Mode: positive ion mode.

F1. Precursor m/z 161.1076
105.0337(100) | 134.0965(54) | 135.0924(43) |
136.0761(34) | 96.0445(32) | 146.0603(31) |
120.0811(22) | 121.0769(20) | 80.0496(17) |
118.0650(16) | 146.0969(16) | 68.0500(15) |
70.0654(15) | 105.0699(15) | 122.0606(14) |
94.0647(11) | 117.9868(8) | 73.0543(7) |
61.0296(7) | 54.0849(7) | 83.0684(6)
Tentative composition C10H13N2+. Elutes at 121 s.

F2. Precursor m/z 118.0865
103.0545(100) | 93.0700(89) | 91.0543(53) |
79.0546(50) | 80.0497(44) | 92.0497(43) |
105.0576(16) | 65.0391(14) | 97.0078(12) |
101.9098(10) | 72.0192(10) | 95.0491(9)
Tentative composition C5H12NO2+. Some main peaks are unassigned, so the spectrum may be mixed. Elutes at 121 s.

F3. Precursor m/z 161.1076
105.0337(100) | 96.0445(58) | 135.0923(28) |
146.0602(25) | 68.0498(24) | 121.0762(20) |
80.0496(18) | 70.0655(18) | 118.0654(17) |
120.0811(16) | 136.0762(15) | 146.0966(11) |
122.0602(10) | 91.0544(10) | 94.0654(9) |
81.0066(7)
Tentative composition C10H13N2+. Some main peaks are unassigned, so the spectrum may be mixed. Elutes at 122 s.

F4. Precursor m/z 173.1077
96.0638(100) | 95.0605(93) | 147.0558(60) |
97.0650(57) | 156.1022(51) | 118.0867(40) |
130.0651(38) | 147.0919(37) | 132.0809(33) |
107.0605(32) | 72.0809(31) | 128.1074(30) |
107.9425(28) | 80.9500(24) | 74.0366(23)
Ion formula C11H13N2+; adduct and structure open. This scan alone may not settle the call. Some main peaks are unassigned, so the spectrum may be mixed. Elutes at 122 s.

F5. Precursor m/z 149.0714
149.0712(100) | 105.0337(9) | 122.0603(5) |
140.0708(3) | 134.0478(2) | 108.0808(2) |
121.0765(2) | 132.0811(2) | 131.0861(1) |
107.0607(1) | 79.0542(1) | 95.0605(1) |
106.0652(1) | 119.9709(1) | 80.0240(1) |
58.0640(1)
Likely formula C8H8N2O ([M+H]+, ion C8H9N2O+). (p = 0.84). Elutes at 123 s.
Peak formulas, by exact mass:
  m/z 79.0542 C6H7+ (loss of C2H2N2O)
  m/z 95.0605 C5H7N2+ (loss of C3H2O)
  m/z 105.0337 C7H5O+ (loss of CH4N2)
  m/z 106.0652 C7H8N+ (loss of HNCO)
  m/z 107.0607 C6H7N2+ (loss of C2H2O)
  m/z 121.0765 C7H9N2+ (loss of CO)
  m/z 122.0603 C7H8NO+ (loss of HCN)
  m/z 134.0478 C7H6N2O+•
  m/z 149.0712 C8H9N2O+ (precursor)

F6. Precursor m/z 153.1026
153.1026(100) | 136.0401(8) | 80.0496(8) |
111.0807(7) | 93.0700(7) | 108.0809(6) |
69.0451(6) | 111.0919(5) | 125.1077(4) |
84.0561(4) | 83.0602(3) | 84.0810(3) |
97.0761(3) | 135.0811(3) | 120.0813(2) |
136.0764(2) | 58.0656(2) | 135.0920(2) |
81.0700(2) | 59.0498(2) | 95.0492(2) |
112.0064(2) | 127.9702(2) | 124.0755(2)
Likely formula C8H12N2O ([M+H]+, ion C8H13N2O+). (p = 0.77). Elutes at 123 s.
Peak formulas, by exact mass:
  m/z 58.0656 C3H8N+ (loss of C5H5NO)
  m/z 59.0498 C3H7O+ (loss of C5H6N2)
  m/z 69.0451 C3H5N2+ (loss of C5H8O)
  m/z 80.0496 C5H6N+ (loss of C3H7NO)
  m/z 81.0700 C6H9+ (loss of C2H4N2O)
  m/z 83.0602 C4H7N2+ (loss of C4H6O)
  m/z 84.0810 C5H10N+ (loss of C3H3NO)
  m/z 93.0700 C7H9+ (loss of CH4N2O)
  m/z 95.0492 C6H7O+ (loss of C2H6N2)
  m/z 97.0761 C5H9N2+ (loss of C3H4O)
  m/z 108.0809 C7H10N+ (loss of CH3NO)
  m/z 111.0807 C7H11O+ (loss of CH2N2)
  m/z 111.0919 C6H11N2+ (loss of C2H2O)
  m/z 124.0755 C7H10NO+ (loss of CH3N)
  m/z 125.1077 C7H13N2+ (loss of CO)
  m/z 135.0920 C8H11N2+ (loss of H2O)
  m/z 136.0764 C8H10NO+ (loss of NH3)
  m/z 153.1026 C8H13N2O+ (precursor)

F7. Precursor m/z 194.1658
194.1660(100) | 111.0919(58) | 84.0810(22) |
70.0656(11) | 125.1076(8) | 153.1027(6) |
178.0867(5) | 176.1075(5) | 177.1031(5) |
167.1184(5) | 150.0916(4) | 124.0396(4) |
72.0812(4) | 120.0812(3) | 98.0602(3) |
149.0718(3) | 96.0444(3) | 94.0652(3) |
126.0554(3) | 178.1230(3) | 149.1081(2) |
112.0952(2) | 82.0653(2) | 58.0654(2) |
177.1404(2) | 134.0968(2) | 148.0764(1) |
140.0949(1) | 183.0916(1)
Tentative composition C11H20N3+. (p = 0.75). Elutes at 123 s.
Peak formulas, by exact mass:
  m/z 70.0656 C4H8N+
  m/z 72.0812 C4H10N+
  m/z 84.0810 C5H10N+
  m/z 94.0652 C6H8N+
  m/z 111.0919 C6H11N2+ (loss of C5H9N)
  m/z 120.0812 C8H10N+ (loss of C3H10N2)
  m/z 125.1076 C7H13N2+ (loss of C4H7N)
  m/z 149.1081 C9H13N2+ (loss of C2H7N)
  m/z 194.1660 C11H20N3+ (precursor)

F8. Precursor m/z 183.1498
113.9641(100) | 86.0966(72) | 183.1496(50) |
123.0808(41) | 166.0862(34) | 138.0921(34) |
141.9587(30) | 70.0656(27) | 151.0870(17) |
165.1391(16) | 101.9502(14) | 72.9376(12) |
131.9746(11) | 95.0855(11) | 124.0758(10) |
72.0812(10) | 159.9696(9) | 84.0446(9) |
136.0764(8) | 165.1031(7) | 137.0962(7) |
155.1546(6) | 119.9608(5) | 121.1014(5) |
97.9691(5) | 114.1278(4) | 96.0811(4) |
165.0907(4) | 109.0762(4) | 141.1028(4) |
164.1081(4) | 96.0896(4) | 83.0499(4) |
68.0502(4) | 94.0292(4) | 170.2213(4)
Tentative composition C10H19N2O+. Elutes at 124 s.

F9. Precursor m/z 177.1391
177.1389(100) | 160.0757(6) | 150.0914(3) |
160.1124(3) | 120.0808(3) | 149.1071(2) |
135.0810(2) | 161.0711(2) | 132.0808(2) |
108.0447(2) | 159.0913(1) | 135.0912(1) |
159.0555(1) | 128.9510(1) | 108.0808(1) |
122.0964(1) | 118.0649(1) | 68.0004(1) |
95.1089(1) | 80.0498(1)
Tentative composition C11H17N2+. Elutes at 124 s.

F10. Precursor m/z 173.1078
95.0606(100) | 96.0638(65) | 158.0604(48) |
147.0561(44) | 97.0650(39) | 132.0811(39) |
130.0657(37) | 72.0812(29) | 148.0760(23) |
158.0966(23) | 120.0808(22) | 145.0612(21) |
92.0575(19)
Tentative composition C11H13N2+. This scan alone may not settle the call. Some main peaks are unassigned, so the spectrum may be mixed. Elutes at 124 s.

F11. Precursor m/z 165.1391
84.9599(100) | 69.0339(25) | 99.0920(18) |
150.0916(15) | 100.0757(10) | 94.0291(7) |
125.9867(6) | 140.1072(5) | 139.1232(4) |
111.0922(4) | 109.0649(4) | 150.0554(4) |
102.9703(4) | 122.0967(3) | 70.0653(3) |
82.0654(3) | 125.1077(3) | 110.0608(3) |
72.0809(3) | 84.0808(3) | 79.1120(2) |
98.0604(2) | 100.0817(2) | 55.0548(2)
Tentative composition C10H17N2+. This scan alone may not settle the call. Some main peaks are unassigned, so the spectrum may be mixed. Elutes at 125 s.

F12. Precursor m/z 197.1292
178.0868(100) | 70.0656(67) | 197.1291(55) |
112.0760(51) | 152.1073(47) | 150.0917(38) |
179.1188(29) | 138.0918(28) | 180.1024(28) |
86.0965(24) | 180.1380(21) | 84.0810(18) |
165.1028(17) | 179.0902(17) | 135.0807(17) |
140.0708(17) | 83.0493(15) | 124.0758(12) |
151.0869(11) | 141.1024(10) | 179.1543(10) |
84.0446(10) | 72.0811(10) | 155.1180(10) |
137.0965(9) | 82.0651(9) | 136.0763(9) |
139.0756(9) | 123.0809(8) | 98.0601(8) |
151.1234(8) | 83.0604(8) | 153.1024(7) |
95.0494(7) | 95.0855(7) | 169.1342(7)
Tentative composition C10H17N2O2+. (p = 0.80). Elutes at 125 s.
Peak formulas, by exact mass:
  m/z 70.0656 C4H8N+
  m/z 72.0811 C4H10N+
  m/z 82.0651 C5H8N+
  m/z 83.0493 C5H7O+
  m/z 83.0604 C4H7N2+
  m/z 84.0446 C4H6NO+
  m/z 84.0810 C5H10N+
  m/z 86.0965 C5H12N+
  m/z 95.0494 C6H7O+
  m/z 95.0855 C7H11+
  m/z 98.0601 C5H8NO+ (loss of C5H9NO)
  m/z 112.0760 C6H10NO+ (loss of C4H7NO)
  m/z 123.0809 C8H11O+ (loss of C2H6N2O)
  m/z 124.0758 C7H10NO+ (loss of C3H7NO)
  m/z 135.0807 C9H11O+ (loss of CH6N2O)
  m/z 136.0763 C8H10NO+ (loss of C2H7NO)
  m/z 137.0965 C9H13O+ (loss of CH4N2O)
  m/z 138.0918 C8H12NO+ (loss of C2H5NO)
  m/z 139.0756 C8H11O2+ (loss of C2H6N2)
  m/z 140.0708 C7H10NO2+ (loss of C3H7N)
  m/z 141.1024 C7H13N2O+ (loss of C3H4O)
  m/z 150.0917 C9H12NO+ (loss of CH5NO)
  m/z 151.0869 C8H11N2O+ (loss of C2H6O)
  m/z 151.1234 C9H15N2+ (loss of CH2O2)
  m/z 152.1073 C9H14NO+ (loss of CH3NO)
  m/z 153.1024 C8H13N2O+ (loss of C2H4O)
  m/z 155.1180 C8H15N2O+ (loss of C2H2O)
  m/z 165.1028 C9H13N2O+ (loss of CH4O)
  m/z 169.1342 C9H17N2O+ (loss of CO)
  m/z 179.1188 C10H15N2O+ (loss of H2O)
  m/z 180.1024 C10H14NO2+ (loss of NH3)
  m/z 197.1291 C10H17N2O2+ (precursor)

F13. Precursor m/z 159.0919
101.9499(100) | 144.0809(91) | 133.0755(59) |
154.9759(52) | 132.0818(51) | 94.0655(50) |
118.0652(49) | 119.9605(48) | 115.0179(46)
Ion formula C10H11N2+; adduct and structure open. This scan alone may not settle the call. Elutes at 125 s.

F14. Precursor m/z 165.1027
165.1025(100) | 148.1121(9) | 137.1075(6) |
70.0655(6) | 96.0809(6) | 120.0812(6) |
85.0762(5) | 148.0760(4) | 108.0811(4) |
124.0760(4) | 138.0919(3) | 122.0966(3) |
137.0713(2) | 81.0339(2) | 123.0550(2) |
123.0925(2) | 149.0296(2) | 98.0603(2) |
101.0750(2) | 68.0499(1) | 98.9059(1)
Tentative composition C9H13N2O+. (p = 0.74). Elutes at 126 s.
Peak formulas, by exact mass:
  m/z 68.0499 C4H6N+ (loss of C5H7NO)
  m/z 70.0655 C4H8N+ (loss of C5H5NO)
  m/z 81.0339 C5H5O+ (loss of C4H8N2)
  m/z 85.0762 C4H9N2+ (loss of C5H4O)
  m/z 96.0809 C6H10N+ (loss of C3H3NO)
  m/z 98.0603 C5H8NO+ (loss of C4H5N)
  m/z 108.0811 C7H10N+ (loss of C2H3NO)
  m/z 120.0812 C8H10N+ (loss of CH3NO)
  m/z 122.0966 C8H12N+ (loss of HNCO)
  m/z 123.0550 C6H7N2O+ (loss of C3H6)
  m/z 123.0925 C7H11N2+ (loss of C2H2O)
  m/z 124.0760 C7H10NO+ (loss of C2H3N)
  m/z 137.0713 C7H9N2O+ (loss of C2H4)
  m/z 137.1075 C8H13N2+ (loss of CO)
  m/z 138.0919 C8H12NO+ (loss of HCN)
  m/z 148.0760 C9H10NO+ (loss of NH3)
  m/z 165.1025 C9H13N2O+ (precursor)

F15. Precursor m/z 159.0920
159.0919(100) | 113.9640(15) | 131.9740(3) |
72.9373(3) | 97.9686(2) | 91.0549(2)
Tentative composition C10H11N2+. This scan alone may not settle the call. Elutes at 126 s.

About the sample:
Species: Homo sapiens
Instrument: Q Exactive
Sample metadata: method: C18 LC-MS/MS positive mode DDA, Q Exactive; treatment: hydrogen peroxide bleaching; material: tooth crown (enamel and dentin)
Title: phase 3 300 human teeth samples
